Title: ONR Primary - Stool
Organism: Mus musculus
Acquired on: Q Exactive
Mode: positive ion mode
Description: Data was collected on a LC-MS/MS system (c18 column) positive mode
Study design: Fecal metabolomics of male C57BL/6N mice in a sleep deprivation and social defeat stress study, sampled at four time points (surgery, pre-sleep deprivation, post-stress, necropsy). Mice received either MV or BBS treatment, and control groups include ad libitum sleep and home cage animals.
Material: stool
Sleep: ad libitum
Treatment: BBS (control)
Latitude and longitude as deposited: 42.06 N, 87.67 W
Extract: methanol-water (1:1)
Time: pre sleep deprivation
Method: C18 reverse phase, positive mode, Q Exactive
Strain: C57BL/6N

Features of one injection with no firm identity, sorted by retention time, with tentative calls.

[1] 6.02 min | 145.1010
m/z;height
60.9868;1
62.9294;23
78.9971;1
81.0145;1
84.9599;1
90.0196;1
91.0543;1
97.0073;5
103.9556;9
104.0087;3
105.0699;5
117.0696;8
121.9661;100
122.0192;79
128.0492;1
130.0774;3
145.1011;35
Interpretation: Tentative composition C11H13+. Possibly formed in the source. Some main peaks are unassigned, so the spectrum may be mixed.

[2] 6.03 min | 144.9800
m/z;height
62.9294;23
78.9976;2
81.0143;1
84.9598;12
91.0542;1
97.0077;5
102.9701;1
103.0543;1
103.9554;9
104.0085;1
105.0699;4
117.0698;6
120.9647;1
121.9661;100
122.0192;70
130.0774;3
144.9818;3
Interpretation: Reads as inorganic or metal-containing ion. Estimated probability 0.80.

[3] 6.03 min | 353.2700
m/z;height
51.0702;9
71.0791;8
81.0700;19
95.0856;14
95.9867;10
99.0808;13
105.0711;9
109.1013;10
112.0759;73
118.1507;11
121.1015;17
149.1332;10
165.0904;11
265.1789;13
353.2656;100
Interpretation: Tentative composition C21H37O4+. A better scan would help confirm this.

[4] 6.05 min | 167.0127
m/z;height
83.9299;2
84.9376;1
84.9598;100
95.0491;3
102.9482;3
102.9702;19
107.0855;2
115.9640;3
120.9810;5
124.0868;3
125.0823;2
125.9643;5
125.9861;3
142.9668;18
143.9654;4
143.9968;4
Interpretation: Reads as inorganic or metal-containing ion. Estimated probability 0.80.

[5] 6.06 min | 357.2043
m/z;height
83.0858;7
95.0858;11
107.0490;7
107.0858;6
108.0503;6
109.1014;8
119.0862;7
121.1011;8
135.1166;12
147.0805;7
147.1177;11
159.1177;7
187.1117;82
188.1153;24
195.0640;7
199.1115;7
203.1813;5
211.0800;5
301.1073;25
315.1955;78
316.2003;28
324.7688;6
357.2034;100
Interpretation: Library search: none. No confident formula. Small ions: 135.1166 C10H15+, 121.1011 C9H13+, 119.0862 C9H11+, 109.1014 C8H13+, 107.0858 C8H11+, 107.0490 C7H7O+, 95.0858 C7H11+, 83.0858 C6H11+.

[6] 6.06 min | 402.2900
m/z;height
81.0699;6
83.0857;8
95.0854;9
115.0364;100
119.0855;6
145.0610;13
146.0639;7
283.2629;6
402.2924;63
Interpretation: Tentative composition C20H42NaO6+. What was isolated is the M+1 isotope of that ion. Estimated probability 0.62.

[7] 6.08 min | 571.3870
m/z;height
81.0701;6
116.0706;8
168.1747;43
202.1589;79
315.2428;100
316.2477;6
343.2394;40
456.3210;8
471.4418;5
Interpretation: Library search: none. Ranked ion formulas (unconfirmed): C30H56N2O6P+ (score 0.13, explains 95%). Small ions: 168.1747 C11H22N+, 116.0706 C5H10NO2+, 81.0701 C6H9+.

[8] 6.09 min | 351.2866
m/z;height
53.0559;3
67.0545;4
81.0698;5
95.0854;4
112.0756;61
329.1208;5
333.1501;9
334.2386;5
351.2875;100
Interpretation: Tentative composition C20H40NaO3+. A better scan would help confirm this.
